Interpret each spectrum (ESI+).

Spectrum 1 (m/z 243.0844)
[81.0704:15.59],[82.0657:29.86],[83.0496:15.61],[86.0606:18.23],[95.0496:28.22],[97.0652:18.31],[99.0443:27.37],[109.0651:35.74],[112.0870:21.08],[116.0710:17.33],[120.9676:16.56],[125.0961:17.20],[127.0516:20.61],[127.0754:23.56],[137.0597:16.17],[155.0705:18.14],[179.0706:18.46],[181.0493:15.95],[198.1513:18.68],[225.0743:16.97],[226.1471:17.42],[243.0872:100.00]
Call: Mass differences fit H2O to 225.0743. By mass alone: 127.0754 C7H11O2+, 112.0870 C5H10N3+, 99.0443 C5H7O2+, 97.0652 C6H9O+, 86.0606 C4H8NO+, 83.0496 C5H7O+, 82.0657 C5H8N+, 81.0704 C6H9+. No confident formula. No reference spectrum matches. tR 36 s.

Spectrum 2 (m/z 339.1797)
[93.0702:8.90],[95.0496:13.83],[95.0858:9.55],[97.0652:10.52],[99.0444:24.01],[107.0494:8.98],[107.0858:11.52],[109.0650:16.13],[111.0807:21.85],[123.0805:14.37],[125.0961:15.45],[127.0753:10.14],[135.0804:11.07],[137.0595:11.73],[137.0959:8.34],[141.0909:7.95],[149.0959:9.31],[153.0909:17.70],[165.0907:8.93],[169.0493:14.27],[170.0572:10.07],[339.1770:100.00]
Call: Formula candidates: C18H27O6+ (score 0.89, explains 100%). If C18H27O6+: fragment formulas: 169.0493 C8H9O4+, 165.0907 C10H13O2+, 141.0909 C8H13O2+, 137.0959 C9H13O+, 137.0595 C8H9O2+, 127.0753 C7H11O2+, 111.0807 C7H11O+, 109.0650 C7H9O+, 107.0858 C8H11+, 107.0494 C7H7O+, 99.0444 C5H7O2+, 97.0652 C6H9O+, 95.0858 C7H11+, 95.0496 C6H7O+, 93.0702 C7H9+. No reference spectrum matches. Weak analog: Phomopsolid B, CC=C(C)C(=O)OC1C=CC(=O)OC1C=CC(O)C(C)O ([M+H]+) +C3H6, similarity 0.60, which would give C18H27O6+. tR 173 s.

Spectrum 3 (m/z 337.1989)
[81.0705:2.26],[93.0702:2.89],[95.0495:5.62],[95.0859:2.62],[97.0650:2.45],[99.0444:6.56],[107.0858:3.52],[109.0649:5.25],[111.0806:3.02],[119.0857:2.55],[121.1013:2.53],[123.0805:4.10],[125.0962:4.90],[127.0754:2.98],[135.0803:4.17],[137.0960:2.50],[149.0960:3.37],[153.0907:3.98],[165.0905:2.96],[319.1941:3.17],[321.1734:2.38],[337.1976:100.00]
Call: By mass alone: 137.0960 C9H13O+, 127.0754 C7H11O2+, 119.0857 C9H11+, 111.0806 C7H11O+, 109.0649 C7H9O+, 107.0858 C8H11+, 99.0444 C5H7O2+, 97.0650 C6H9O+, 95.0859 C7H11+, 95.0495 C6H7O+, 93.0702 C7H9+, 81.0705 C6H9+. No confident formula. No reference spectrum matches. tR 176 s.

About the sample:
Source given for the study: drinking fountain
Instrument: Q Exactive
Preparation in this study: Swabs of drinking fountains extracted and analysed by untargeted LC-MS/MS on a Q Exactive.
Setting: public drinking fountain
Material: drinking fountain swab
Title: Wide MS Course Human Habitat Group 5
